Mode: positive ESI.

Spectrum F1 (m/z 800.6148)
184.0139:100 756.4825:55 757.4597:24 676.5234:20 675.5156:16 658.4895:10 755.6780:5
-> Tentative composition C45H87NO8P+. RT = 1284 s

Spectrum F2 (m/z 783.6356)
183.9996:100[C3H7NO6P+] 723.4269:25 724.4471:17 765.5635:15 599.4657:5
-> Ion C45H88N2O6P+, likely [M+H]+ of C45H87N2O6P; structure open. Likely class: Sphingolipids. This scan alone may not settle the call. RT = 1241 s

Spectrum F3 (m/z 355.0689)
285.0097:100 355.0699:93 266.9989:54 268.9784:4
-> Likely siloxane background ion. RT = 1219 s

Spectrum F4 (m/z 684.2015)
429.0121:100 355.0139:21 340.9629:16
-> Likely siloxane background ion. This scan alone may not settle the call. RT = 1289 s

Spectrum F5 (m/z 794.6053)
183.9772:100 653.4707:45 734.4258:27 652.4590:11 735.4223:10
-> Tentative composition C46H85NO7P+. Likely class: Glycerophospholipids. This scan alone may not settle the call. RT = 1243 s

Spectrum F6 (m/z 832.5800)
649.5171:100 146.9818:39[C2H5NaO4P+] 773.5095:19[C43H75NaO8P+ loss of C3H9N] 627.5348:16 341.3050:7[C21H41O3+] 832.5833:5[C46H84NNaO8P+ precursor] 489.2374:4[C25H39NaO6P+]
-> Tentatively the lipid PC 38:4 (C46H84NO8P, [M+Na]+). RT = 1237 s

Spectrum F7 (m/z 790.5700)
731.4995:100[C41H73NaO7P+ loss of C3H9N] 607.5064:38 585.5248:17[C39H69O3+] 790.5724:16[C44H82NNaO7P+ precursor] 146.9819:15[C2H5NaO4P+]
-> Ion C44H82NNaO7P+, likely [M+Na]+ of C44H82NO7P; structure open. RT = 1194 s

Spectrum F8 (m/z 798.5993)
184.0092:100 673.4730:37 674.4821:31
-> Ion formula C45H85NO8P+; adduct and structure open. This scan alone may not settle the call. RT = 1209 s

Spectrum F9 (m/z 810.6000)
750.5464:100[C43H77NO7P+ loss of C3H8O] 751.5049:29 184.0637:17 626.5508:17[C41H72NO3+ loss of C5H13O5P] 749.6943:13 627.5216:7
-> Tentatively the lipid PC 38:4 (C46H85NO8P, [M]+). This scan alone may not settle the call. RT = 1259 s

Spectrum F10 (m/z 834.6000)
651.5325:100 775.5255:63[C43H77NaO8P+ loss of C3H9N] 146.9819:41[C2H5NaO4P+] 834.5991:38[C46H86NNaO8P+ precursor] 629.5512:24[C41H73O4+]
-> Tentative composition C46H86NNaO8P+. Likely class: Glycerophospholipids. RT = 1278 s

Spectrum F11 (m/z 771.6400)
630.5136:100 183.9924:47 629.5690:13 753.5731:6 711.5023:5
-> Tentative composition C44H88N2O6P+. This scan alone may not settle the call. RT = 1296 s

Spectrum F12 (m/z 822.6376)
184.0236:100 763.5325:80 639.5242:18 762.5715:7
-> Tentative composition C48H89NO7P+. This scan alone may not settle the call. RT = 1302 s

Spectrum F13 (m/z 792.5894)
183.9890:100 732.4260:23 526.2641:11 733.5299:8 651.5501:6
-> Tentative composition C46H83NO7P+. This scan alone may not settle the call. RT = 1190 s

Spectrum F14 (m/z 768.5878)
184.0385:100[C11H6NO2+] 627.5244:73 528.3285:11
-> Ion C44H83NO7P+, likely [M+H]+ of C44H82NO7P; structure open. RT = 1227 s

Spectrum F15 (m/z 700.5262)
364.2842:100[C22H38NO3+] 337.2843:28 682.5001:11
-> Tentative composition C39H75NO7P+. Likely class: Glycerophospholipids. RT = 1224 s

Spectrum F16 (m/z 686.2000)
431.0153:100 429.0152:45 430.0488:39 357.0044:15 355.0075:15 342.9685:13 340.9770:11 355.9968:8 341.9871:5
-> Likely siloxane background ion. This scan alone may not settle the call. RT = 1290 s

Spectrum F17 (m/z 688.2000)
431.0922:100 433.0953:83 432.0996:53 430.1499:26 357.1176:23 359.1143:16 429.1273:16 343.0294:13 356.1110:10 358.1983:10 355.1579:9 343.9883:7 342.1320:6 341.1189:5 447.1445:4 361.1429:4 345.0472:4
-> Tentative formulas, best first: C36H34NO13+, score 0.27. RT = 1291 s

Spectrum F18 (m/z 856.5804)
673.5168:100 146.9819:37[C2H5NaO4P+] 651.5354:21[C43H71O4+] 797.5106:14[C45H75NaO8P+ loss of C3H9N] 513.2385:4[C27H39NaO6P+]
-> Tentatively the lipid PC 40:6 (C48H84NO8P, [M+Na]+). RT = 1209 s

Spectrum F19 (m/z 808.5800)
625.5169:100 146.9819:62[C2H5NaO4P+] 749.5092:59[C41H75NaO8P+ loss of C3H9N] 808.5831:34[C44H84NNaO8P+ precursor] 603.5351:34[C39H71O4+]
-> Tentative composition C44H84NNaO8P+. Likely class: Glycerophospholipids. RT = 1247 s

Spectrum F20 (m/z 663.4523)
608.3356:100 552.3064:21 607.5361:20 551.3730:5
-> Ion formula C42H64O4P+; adduct and structure open. This scan alone may not settle the call. Much of the strong signal is not assigned to this ion. RT = 1269 s

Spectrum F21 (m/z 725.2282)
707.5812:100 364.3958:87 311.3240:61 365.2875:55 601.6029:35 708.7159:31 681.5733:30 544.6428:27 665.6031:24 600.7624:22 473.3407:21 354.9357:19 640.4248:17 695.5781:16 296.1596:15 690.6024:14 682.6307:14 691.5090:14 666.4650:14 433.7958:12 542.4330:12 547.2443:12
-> Tentative composition C33H41O18+. This scan alone may not settle the call. Much of the strong signal is not assigned to this ion. RT = 1292 s

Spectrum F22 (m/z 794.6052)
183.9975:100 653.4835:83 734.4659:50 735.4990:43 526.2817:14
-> Tentative composition C46H85NO7P+. Much of the strong signal is not assigned to this ion. RT = 1293 s

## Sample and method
Source: Homo sapiens
Acquired on: LTQ Velos ETD
Sample: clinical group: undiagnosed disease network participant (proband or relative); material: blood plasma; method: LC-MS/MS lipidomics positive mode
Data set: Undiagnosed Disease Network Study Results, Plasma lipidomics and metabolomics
